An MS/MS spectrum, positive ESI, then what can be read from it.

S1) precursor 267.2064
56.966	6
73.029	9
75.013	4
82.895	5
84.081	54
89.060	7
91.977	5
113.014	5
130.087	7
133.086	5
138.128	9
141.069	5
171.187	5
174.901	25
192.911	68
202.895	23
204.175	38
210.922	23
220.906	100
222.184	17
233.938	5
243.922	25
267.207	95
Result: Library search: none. Formula: undetermined. Fragments with one fitting formula: 138.128 C9H16N+, 130.087 C6H12NO2+, 89.060 C4H9O2+, 84.081 C5H10N+, 73.029 C3H5O2+. Commonly read as 84.081 (lysine or pipecolate immonium), though other structures fit. RT 277 s.

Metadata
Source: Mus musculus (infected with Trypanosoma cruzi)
MS platform: Q Exactive
Preparation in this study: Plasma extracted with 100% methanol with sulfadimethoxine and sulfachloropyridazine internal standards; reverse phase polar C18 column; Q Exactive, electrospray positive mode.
This injection: health: acute Chagas disease; material: blood plasma; extract: methanol (100%); method: polar C18, positive mode, Q Exactive; latitude and longitude as deposited: 35.19 N, 97.44 W; treatment: carnitine
Project: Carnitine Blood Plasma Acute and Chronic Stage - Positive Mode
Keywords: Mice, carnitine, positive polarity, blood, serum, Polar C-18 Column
